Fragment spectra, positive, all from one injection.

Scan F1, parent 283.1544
strong (>30%): 95.0849 [C7H11+] 107.0851 [C8H11+] 109.1000 [C8H13+] 123.0801 137.0949 [C9H13O+]
medium (5-30%): 97.0646 [C6H9O+] 105.0702 [C8H9+] 109.0652 [C7H9O+] 111.0805 [C7H11O+] 113.0593 [C6H9O2+] 119.0858 [C9H11+] 121.1011 159.1167 [C12H15+] 177.1274 [C12H17O+]
Result: [M+H]+ of C15H22O5, probably artemisinin, CC1CCC2C(C)C(=O)OC3OC4(C)CCC1C32OO4. (p = 0.72). Retention 612 s.
Chance of each structure for C15H22O5 [M+H]+: artemisinin, CC1CCC2C(C)C(=O)OC3OC4(C)CCC1C32OO4 0.72 | CC1CCC2CC(=O)OC3(C)OC4(C)CCC1C23OO4 0.05 | CC1CCC23OOC(C)(O2)C2OC3(C1)C(C)C(=O)C2C 0.04 | CC1COC2OC3(C)CCC4C(C)C(=O)CC1C24OO3 0.03 | not listed 0.16

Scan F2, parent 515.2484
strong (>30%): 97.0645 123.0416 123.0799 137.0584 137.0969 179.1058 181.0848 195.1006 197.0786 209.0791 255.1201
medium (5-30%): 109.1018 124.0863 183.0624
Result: Fragments with one fitting formula: 109.1018 C8H13+. Retention 612 s.

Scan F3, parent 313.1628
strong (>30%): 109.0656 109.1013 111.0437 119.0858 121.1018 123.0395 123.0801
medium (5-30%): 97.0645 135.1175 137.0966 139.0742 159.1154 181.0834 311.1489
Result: Fragments with one fitting formula: 135.1175 C10H15+. Candidate ion formulas, none certain: C16H25O6+ (score 0.17, explains 90%). Retention 616 s.

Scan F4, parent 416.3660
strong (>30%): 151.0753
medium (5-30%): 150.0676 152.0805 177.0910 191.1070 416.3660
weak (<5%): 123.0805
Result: Candidate ion formulas, none certain: C26H46N3O+ (score 0.11, explains 87%). Retention 617 s.

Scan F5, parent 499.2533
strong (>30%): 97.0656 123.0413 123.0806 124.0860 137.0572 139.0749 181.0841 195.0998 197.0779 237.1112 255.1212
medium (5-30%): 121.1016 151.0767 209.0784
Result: Candidate ion formulas, none certain: C23H40NaO10+ (score 0.11, explains 96%). Retention 619 s.

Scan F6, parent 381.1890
strong (>30%): 97.0643 [C6H9O+] 109.0650 [C7H9O+] 109.1008 [C8H13+] 121.1012 123.0419 123.0805 124.0868 209.0788 237.1115 381.1855
medium (5-30%): 95.0849 137.0968 [C9H13O+] 195.0999 321.1328 [C15H22NaO6+]
Result: Ion C18H30NaO7+, likely [M+Na]+ of C18H30O7; structure open. This scan alone may not settle the call. (p = 0.90). Retention 625 s.

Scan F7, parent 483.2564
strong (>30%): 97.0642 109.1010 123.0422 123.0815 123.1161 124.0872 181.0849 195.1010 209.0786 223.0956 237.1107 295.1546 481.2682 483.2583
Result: Candidate ion formulas, none certain: C23H40NaO9+ (score 0.11, explains 95%). Retention 625 s.

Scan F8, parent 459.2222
strong (>30%): 97.0651 [C6H9O+] 107.0864 [C8H11+] 109.1016 [C8H13+] 123.0410 123.0802 137.0962 [C9H13O+]
medium (5-30%): 111.0792 121.1019 151.0737 179.0699 179.1061 181.0835 [C8H14NaO3+] 197.0788 255.1211
Result: Ion formula probably C20H36NaO10+. Another ion of the same compound would help confirm this. (p = 0.66). Retention 625 s.

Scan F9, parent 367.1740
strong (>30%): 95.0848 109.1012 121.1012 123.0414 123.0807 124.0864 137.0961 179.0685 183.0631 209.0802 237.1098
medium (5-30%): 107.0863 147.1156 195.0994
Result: Fragments with one fitting formula: 107.0863 C8H11+. Candidate ion formulas, none certain: C14H27N2O9+ (score 0.09, explains 100%). Retention 628 s.

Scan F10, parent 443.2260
strong (>30%): 97.0644 [C6H9O+] 123.0415 123.0799 124.0860 137.0573 [C6H10NaO2+] 137.0948 139.0750 [C8H11O2+] 165.0907 [C10H13O2+] 181.0855 223.0958 237.1087 [C11H18NaO4+] 255.1209
medium (5-30%): 109.1012 [C8H13+] 135.0799
Result: Ion formula probably C20H36NaO9+. This scan alone may not settle the call. (p = 0.72). Retention 628 s.

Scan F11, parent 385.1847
strong (>30%): 97.0639 109.0647 109.1015 123.0413 123.0797 137.0964 183.0626 255.1209
medium (5-30%): 121.0635 121.1011 139.0748 179.1064 181.0837 197.0784
Result: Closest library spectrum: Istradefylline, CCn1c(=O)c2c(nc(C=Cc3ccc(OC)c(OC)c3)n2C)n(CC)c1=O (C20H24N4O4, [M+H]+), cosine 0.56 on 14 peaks; too weak to name it. Retention 631 s.

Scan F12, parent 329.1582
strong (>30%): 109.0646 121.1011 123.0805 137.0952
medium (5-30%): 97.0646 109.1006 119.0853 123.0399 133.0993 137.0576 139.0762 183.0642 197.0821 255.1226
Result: Candidate ion formulas, none certain: C14H26NaO7+ (score 0.11, explains 91%). Retention 632 s.

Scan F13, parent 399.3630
strong (>30%): 97.0649 [C6H9O+] 109.0643 [C7H9O+] 109.1014 [C8H13+] 123.0796 399.3656 [precursor]
medium (5-30%): 95.0845 [C7H11+] 113.0592 119.0848 [C9H11+] 121.1001 123.0416 137.0967 [C9H13O+] 139.0767 209.0780 267.1205
Result: Ion formula probably C28H47O+. Likely class: Steroids and steroid derivatives. (p = 0.89). Retention 632 s.
Chance of each structure for C28H46O [M+H]+: CCC(C)CCCC(C)C1CCC2C3CCC4=CC(=O)CCC4(C)C3CCC12C 0.22 | campest-4-en-3-one, CC(C)C(C)CCC(C)C1CCC2C3CCC4=CC(=O)CCC4(C)C3CCC12C 0.08 | CC(C)CCCC(C)C1CCC2C3C(C)CC4=CC(=O)CCC4(C)C3CCC12C 0.05 | CCC(CCCC(C)C)C1CCC2C3CCC4=CC(=O)CCC4(C)C3CCC12C 0.04 | not listed 0.61

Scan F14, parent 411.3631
strong (>30%): 109.0646 [C7H9O+] 123.0808 124.0864 411.3632 [precursor]
medium (5-30%): 97.0652 [C6H9O+] 109.1007 [C8H13+] 121.1005 123.0426 135.1184 [C10H15+] 137.0956 [C9H13O+] 179.1058 209.0783 223.0948 237.1104
Result: Ion formula probably C29H47O+. Another ion of the same compound would help confirm this. (p = 0.69). Retention 637 s.

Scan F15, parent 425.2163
strong (>30%): 165.0912 [C10H13O2+]
medium (5-30%): 123.0800 124.0864 137.0964 [C9H13O+] 149.0961 [C10H13O+] 163.1125 [C11H15O+] 175.1138 177.0914 [C11H13O2+] 191.1067 [C12H15O2+] 205.1227 [C13H17O2+] 219.1380
weak (<5%): 109.1016 [C8H13+] 201.1283 [C14H17O+] 233.1555 [C15H21O2+]
Result: Ion formula probably C20H34NaO8+. The call may need more than this one scan. (p = 0.62). Retention 640 s.

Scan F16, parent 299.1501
strong (>30%): 107.0843 [C8H11+] 109.1011 [C8H13+] 111.0430 [C6H7O2+] 113.0592 [C6H9O2+] 123.0804 125.0601 [C7H9O2+] 137.0960 [C9H13O+]
medium (5-30%): 97.0651 [C6H9O+] 109.0644 [C7H9O+] 119.0860 [C9H11+] 121.1024 125.0955 [C8H13O+] 151.0744 [C9H11O2+] 179.1062 [C11H15O2+]
Result: Ion formula probably C15H23O6+. (p = 0.75). Retention 642 s.

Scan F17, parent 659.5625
strong (>30%): 121.1013 149.1328 [C11H17+] 163.1494 [C12H19+] 265.2523 [C18H33O+] 283.2644 [C18H35O2+] 329.1584 359.2950 [C24H39O2+] 360.2980
medium (5-30%): 123.0413 123.0808 135.1165 [C10H15+] 195.1375 [C12H19O2+] 247.2430 [C18H31+] 299.2600 [C18H35O3+]
Result: Ion C42H75O5+, likely [M+H]+ of C42H74O5; structure open. Likely class: Steroids and steroid derivatives. (p = 0.87). Retention 643 s.

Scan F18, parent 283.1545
strong (>30%): 95.0849 [C7H11+] 97.0638 [C6H9O+] 109.0654 [C7H9O+] 121.1005 123.0805 137.0962 [C9H13O+]
medium (5-30%): 81.0698 [C6H9+] 107.0854 [C8H11+] 109.1008 [C8H13+] 111.0442 [C6H7O2+] 119.0839 [C9H11+] 135.0790 [C9H11O+] 147.0793 [C10H11O+] 151.0757 [C9H11O2+]
Result: [M+H]+ of C15H22O5, probably artemisinin, CC1CCC2C(C)C(=O)OC3OC4(C)CCC1C32OO4. (p = 0.71). Retention 646 s.
Chance of each structure for C15H22O5 [M+H]+: artemisinin, CC1CCC2C(C)C(=O)OC3OC4(C)CCC1C32OO4 0.71 | CC1CCC2CC(=O)OC3(C)OC4(C)CCC1C23OO4 0.05 | CC1CCC23OOC(C)(O2)C2OC3(C1)C(C)C(=O)C2C 0.04 | CC1COC2OC3(C)CCC4C(C)C(=O)CC1C24OO3 0.03 | not listed 0.17

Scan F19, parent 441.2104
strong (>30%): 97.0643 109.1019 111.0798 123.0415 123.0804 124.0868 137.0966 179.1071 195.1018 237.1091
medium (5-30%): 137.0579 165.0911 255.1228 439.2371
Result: Fragments with one fitting formula: 109.1019 C8H13+. Candidate ion formulas, none certain: C20H34NaO9+ (score 0.10, explains 96%). Retention 646 s.

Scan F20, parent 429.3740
strong (>30%): 165.0913 [C10H13O2+]
medium (5-30%): 109.1010 [C8H13+] 121.1007 123.0800 124.0865 137.0957 [C9H13O+] 149.0962 [C10H13O+] 163.1119 [C11H15O+] 164.0829 166.0938 177.0909 [C11H13O2+] 191.1073 [C12H15O2+] 205.1226 [C13H17O2+] 429.3748 [precursor]
Result: Ion formula probably C29H49O2+. Likely class: Prenol lipids. (p = 0.70). Retention 648 s.
Chance of each structure: CC(C)=CCCC(C)CCCC(C)CCCC1(C)CCc2c(C)c(O)c(C)c(C)c2O1 as [M+H]+ 0.20 | Tocopherylquinone, CC1=C(C)C(=O)C(CCC(C)(O)CCCC(C)CCCC(C)CCCC(C)C)=C(C)C1=O as [M+H-H2O]+ 0.10 | Cc1c(C)c2c(c(C)c1O)CCC(C)(CCCC(C)CCCC(C)CCCC(C)(C)O)O2 as [M+H-H2O]+ 0.07 | not listed 0.63

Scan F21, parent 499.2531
strong (>30%): 97.0639 109.0644 [C7H9O+] 123.0408 123.0799 124.0876 137.0564 [C6H10NaO2+] 137.0951 139.0751 [C8H11O2+] 179.1078 [C11H15O2+] 181.0825 [C8H14NaO3+] 195.1000 235.1301 237.1107 255.1203
Result: Ion formula probably C23H40NaO10+. (p = 0.56). Retention 650 s.

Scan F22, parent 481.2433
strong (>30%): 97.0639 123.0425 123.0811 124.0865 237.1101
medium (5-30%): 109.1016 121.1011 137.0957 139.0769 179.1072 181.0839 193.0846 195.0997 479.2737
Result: Candidate ion formulas, none certain: C25H37O9+ (score 0.16, explains 95%). Retention 656 s.

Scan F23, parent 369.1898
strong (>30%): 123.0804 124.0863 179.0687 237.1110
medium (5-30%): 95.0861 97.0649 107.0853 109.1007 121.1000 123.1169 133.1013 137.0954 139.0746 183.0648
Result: Fragments with one fitting formula: 95.0861 C7H11+. Candidate ion formulas, none certain: C17H30NaO7+ (score 0.13, explains 100%). Retention 658 s.

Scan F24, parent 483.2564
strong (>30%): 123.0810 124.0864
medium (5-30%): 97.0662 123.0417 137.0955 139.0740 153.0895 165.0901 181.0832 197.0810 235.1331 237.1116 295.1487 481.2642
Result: Candidate ion formulas, none certain: C23H40NaO9+ (score 0.12, explains 95%). Retention 659 s.

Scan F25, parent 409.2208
strong (>30%): 123.0799 124.0867
medium (5-30%): 95.0859 [C7H11+] 109.1007 [C8H13+] 123.1159 125.0929 137.0953 139.1115 [C9H15O+] 179.0668 [C8H12NaO3+] 193.0825 [C9H14NaO3+] 237.1104 407.2032 407.2295 409.2166 [precursor]
Result: Ion formula probably C20H34NaO7+. The call may need more than this one scan. (p = 0.50). Retention 660 s.

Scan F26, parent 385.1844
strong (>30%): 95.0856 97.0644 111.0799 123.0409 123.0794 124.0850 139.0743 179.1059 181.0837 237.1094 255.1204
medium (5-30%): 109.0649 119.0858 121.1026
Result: Candidate ion formulas, none certain: C17H30NaO8+ (score 0.16, explains 100%). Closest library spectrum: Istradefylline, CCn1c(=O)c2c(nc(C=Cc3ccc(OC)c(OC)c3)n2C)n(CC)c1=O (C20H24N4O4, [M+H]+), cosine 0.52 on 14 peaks; too weak to name it. Retention 661 s.

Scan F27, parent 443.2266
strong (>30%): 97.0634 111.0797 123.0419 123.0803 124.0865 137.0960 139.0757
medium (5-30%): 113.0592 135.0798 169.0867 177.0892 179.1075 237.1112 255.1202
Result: Candidate ion formulas, none certain: C20H36NaO9+ (score 0.14, explains 100%). Retention 666 s.

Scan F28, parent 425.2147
strong (>30%): 121.1011 123.0797 124.0860 137.0965 [C9H13O+] 237.1114
medium (5-30%): 109.1011 [C8H13+] 113.0603 [C6H9O2+] 123.0418 137.0569 [C6H10NaO2+] 153.0917 [C9H13O2+] 159.1185 [C12H15+] 165.0899 179.1065 [C11H15O2+] 423.2364
Result: Ion formula probably C20H34NaO8+. The call may need more than this one scan. (p = 0.64). Retention 678 s.

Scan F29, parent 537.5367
strong (>30%): 282.2801 [C18H36NO+]
medium (5-30%): 281.2957 [C18H37N2+] 283.2839 299.3061 [C18H39N2O+]
weak (<5%): 124.0867
Result: [M+H]+ of C34H68N2O2; a weak lead is N-[2-(hexadecanoylamino)ethyl]hexadecanamide, CCCCCCCCCCCCCCCC(=O)NCCNC(=O)CCCCCCCCCCCCCCC or something close to it. Likely class: Fatty Acyls. (p = 0.67). Retention 687 s.
Chance of each structure for C34H68N2O2 [M+H]+: N-[2-(hexadecanoylamino)ethyl]hexadecanamide, CCCCCCCCCCCCCCCC(=O)NCCNC(=O)CCCCCCCCCCCCCCC 0.67 | not listed 0.33

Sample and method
Sample origin: Homo sapiens
MS platform: maXis
Material: feces (swab extract)
Extract: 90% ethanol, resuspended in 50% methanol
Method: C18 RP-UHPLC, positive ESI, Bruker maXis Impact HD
Project: feeding study
Tags: human, fecal, swab wash test
